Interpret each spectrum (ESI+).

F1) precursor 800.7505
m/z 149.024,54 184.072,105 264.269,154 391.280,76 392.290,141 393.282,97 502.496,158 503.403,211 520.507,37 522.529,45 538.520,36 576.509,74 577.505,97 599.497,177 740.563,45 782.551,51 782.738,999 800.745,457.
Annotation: Likely formula C52H97NO4 ([M+H]+, ion C52H98NO4+). It comes off at 9.4 min.
Chance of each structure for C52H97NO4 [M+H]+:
  CCCCCC=CCC=CCCCCCCCC(=O)OCC(NC(=O)CCCCCCCCCCCCCCC)C(O)C=CCCCCCCCCCCCCC (in silico) 18%
  not listed 82%
Peaks:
  800.745: C52H98NO4+ precursor
  782.738: C52H96NO3+ (loss of H2O)
  502.496: C34H64NO+
  392.290: C24H40O4+•
  264.269: C18H34N+
  184.072: C9H12O4+•
  149.024: C8H5O3+

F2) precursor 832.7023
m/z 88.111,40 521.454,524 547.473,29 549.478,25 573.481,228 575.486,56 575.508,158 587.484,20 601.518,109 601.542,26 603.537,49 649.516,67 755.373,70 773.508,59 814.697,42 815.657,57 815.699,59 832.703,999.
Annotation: Best ion formula, uncertain: C51H94NO7+. It comes off at 9.4 min.
Peaks:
  832.703: C51H94NO7+ precursor
  815.699: C51H93NO6+•
  814.697: C51H92NO6+ (loss of H2O)
  603.537: C39H71O4+
  601.542: C36H73O6+
  601.518: C39H69O4+
  547.473: C35H63O4+
  521.454: C33H61O4+
  88.111: C5H14N+

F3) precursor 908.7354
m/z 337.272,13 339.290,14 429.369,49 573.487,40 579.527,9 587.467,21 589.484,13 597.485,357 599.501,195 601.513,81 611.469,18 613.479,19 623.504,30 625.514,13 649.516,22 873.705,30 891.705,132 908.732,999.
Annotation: Likely formula C57H94O7 ([M+NH4]+, ion C57H98NO7+). Class: Glycerolipids. It comes off at 9.5 min.
Peaks:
  908.732: C57H98NO7+ precursor
  891.705: C57H95O7+ (loss of NH3)
  649.516: C43H69O4+
  623.504: C41H67O4+
  613.479: C39H65O5+
  611.469: C39H63O5+
  599.501: C39H67O4+
  597.485: C39H65O4+
  587.467: C37H63O5+
  573.487: C37H65O4+
  339.290: C21H39O3+

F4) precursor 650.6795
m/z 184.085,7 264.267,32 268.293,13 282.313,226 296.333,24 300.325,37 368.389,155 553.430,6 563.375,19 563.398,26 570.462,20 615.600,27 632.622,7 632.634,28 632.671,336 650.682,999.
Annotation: Best ion formula, uncertain: C43H88NO2+. A better scan would help confirm this. It comes off at 9.5 min.
Peaks:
  650.682: C43H88NO2+ precursor
  632.671: C43H86NO+ (loss of H2O)
  368.389: C24H50NO+
  300.325: C19H42NO+
  296.333: C20H42N+
  264.267: C18H34N+

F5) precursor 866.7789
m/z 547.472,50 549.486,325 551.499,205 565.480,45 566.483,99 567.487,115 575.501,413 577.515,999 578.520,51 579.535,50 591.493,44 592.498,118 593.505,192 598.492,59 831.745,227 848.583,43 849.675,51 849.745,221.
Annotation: Likely formula C53H100O7 ([M+NH4]+, ion C53H104NO7+). Class: Glycerolipids. It comes off at 9.5 min.
Peaks:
  831.745: C53H99O6+ (loss of H2O + NH3)
  593.505: C36H67NO5+•
  579.535: C37H71O4+
  577.515: C37H69O4+
  565.480: C35H65O5+
  549.486: C35H65O4+

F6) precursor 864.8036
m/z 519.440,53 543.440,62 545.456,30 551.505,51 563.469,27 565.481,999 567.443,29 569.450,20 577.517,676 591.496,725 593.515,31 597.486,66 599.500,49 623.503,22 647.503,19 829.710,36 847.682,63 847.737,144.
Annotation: Likely formula C54H102O6 ([M+NH4]+, ion C54H106NO6+). Class: Glycerolipids. It comes off at 9.6 min.
Peaks:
  577.517: C37H69O4+
  565.481: C35H65O5+
  551.505: C35H67O4+

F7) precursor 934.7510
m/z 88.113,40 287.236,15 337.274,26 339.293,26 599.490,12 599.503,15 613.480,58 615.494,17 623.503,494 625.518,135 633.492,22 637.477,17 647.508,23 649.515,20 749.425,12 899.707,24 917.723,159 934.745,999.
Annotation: Likely formula C59H96O7 ([M+NH4]+, ion C59H100NO7+). It comes off at 9.6 min.
Peaks:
  934.745: C59H100NO7+ precursor
  917.723: C59H97O7+ (loss of NH3)
  899.707: C59H95O6+ (loss of H2O + NH3)
  649.515: C43H69O4+
  647.508: C43H67O4+
  633.492: C42H65O4+
  625.518: C41H69O4+
  623.503: C41H67O4+
  613.480: C39H65O5+
  337.274: C21H37O3+

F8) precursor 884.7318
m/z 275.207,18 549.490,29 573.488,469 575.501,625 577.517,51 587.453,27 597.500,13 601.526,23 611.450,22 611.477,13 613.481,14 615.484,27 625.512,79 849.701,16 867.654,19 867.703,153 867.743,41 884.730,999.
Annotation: Best ion formula, uncertain: C55H98NO7+. It comes off at 9.6 min.
Peaks:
  884.730: C55H98NO7+ precursor
  867.703: C55H95O7+ (loss of NH3)
  577.517: C37H69O4+
  575.501: C37H67O4+
  573.488: C37H65O4+

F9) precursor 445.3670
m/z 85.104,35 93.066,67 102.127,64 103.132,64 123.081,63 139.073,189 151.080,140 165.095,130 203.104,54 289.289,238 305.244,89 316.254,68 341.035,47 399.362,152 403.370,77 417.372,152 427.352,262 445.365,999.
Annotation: Best ion formula, uncertain: C29H49O3+. It comes off at 9.6 min.

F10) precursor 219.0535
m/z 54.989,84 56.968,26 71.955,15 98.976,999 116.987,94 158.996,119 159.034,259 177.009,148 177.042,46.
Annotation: Likely metal adduct ion. It comes off at 9.7 min.

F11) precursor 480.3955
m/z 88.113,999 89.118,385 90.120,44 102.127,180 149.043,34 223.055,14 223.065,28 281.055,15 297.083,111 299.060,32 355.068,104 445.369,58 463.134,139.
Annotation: Small ions: 102.127 C6H16N+, 88.113 C5H14N+. It comes off at 9.7 min.

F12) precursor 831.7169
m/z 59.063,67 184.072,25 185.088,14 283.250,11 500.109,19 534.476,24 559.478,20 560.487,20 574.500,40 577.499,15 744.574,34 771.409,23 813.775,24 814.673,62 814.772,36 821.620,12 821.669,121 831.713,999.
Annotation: Best ion formula, uncertain: C51H95N2O6+. This ion alone may not settle the call. It comes off at 9.7 min.

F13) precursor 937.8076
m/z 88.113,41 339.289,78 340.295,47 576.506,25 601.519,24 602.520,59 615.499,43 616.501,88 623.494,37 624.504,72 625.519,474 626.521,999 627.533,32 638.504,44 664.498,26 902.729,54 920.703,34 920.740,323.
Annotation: Best ion formula, uncertain: C60H106NO6+. The selected precursor is its M+1 isotope peak. It comes off at 9.8 min.

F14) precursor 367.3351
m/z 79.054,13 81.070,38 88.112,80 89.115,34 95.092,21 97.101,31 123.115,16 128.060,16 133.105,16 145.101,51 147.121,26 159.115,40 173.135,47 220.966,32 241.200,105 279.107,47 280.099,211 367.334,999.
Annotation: Small ions: 145.101 C11H13+, 97.101 C7H13+, 88.112 C5H14N+, 81.070 C6H9+, 79.054 C6H7+. It comes off at 9.8 min.

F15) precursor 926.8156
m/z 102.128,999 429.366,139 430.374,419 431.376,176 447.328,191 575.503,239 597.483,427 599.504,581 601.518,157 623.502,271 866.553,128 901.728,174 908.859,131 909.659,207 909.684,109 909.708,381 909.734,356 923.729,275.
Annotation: Ion formula C59H108NO6+; adduct and structure open. It comes off at 9.8 min.

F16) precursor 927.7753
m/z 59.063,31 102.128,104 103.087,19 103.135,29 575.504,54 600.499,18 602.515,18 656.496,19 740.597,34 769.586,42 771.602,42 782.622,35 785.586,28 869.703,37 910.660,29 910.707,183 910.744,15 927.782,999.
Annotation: Best ion formula, uncertain: C57H103N2O7+. This ion alone may not settle the call. It comes off at 9.8 min.
Peaks:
  927.782: C57H103N2O7+ precursor
  910.744: C57H100NO7+ (loss of NH3)
  869.703: C53H93N2O7+ (loss of C4H10)
  782.622: C48H82N2O6+•
  771.602: C47H81NO7+•
  769.586: C47H79NO7+•
  740.597: C47H80O6+•
  602.515: C38H68NO4+
  600.499: C38H66NO4+
  103.087: C4H11N2O+
  102.128: C6H16N+

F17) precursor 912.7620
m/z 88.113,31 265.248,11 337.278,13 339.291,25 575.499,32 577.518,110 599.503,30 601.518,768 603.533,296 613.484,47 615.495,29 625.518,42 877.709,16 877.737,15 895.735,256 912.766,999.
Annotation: Best ion formula, uncertain: C57H102NO7+. It comes off at 9.9 min.
Peaks:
  912.766: C57H102NO7+ precursor
  895.735: C57H99O7+ (loss of NH3)
  625.518: C41H69O4+
  613.484: C39H65O5+
  603.533: C39H71O4+
  601.518: C39H69O4+
  577.518: C37H69O4+

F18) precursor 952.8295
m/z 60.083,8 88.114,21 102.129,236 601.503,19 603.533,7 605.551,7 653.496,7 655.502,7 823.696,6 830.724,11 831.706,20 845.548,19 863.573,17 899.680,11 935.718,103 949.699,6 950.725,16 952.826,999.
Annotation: Best ion formula, uncertain: C61H110NO6+. A better scan would help confirm this. It comes off at 9.9 min.
Peaks:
  952.826: C61H110NO6+ precursor
  830.724: C52H96NO6+

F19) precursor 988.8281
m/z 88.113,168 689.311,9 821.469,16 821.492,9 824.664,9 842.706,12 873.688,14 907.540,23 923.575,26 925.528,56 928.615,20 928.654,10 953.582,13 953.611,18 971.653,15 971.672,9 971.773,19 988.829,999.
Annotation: Best ion formula, uncertain: C64H110NO6+. It comes off at 9.9 min.
Peaks:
  988.829: C64H110NO6+ precursor
  842.706: C56H92NO4+

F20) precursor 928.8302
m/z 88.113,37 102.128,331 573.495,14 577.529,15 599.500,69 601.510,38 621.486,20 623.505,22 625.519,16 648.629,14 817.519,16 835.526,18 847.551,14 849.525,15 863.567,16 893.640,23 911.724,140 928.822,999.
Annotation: Small ions: 102.128 C6H16N+, 88.113 C5H14N+. It comes off at 10.1 min.

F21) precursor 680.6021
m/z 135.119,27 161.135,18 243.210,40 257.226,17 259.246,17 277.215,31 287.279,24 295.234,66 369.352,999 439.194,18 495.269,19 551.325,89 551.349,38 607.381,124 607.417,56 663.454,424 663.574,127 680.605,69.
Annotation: Likely formula C45H74O3 ([M+NH4]+, ion C45H78NO3+). A better scan would help confirm this. It comes off at 10.1 min.
Peaks:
  680.605: C45H78NO3+ precursor
  663.574: C45H75O3+ (loss of NH3)
  369.352: C27H45+
  243.210: C18H27+

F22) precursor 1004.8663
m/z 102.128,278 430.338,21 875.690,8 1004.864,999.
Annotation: Best ion formula, uncertain: C65H114NO6+. A better scan would help confirm this. It comes off at 10.1 min.

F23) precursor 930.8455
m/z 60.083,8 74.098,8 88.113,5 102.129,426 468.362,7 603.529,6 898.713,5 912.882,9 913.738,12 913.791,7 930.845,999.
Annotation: Best ion formula, uncertain: C59H112NO6+. A better scan would help confirm this. It comes off at 10.2 min.

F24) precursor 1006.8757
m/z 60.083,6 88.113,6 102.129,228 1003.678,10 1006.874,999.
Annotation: Ion formula C65H116NO6+; adduct and structure open. A better scan would help confirm this. It comes off at 10.3 min.
Peaks:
  1006.874: C65H116NO6+ precursor
  102.129: C6H16N+

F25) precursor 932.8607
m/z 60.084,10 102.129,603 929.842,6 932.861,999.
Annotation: Best ion formula, uncertain: C59H114NO6+. It comes off at 10.4 min.

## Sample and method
Organism or sample type: Homo sapiens
Clinical group: metabolic syndrome
Time: visit 1
Material: plasma
Dataset: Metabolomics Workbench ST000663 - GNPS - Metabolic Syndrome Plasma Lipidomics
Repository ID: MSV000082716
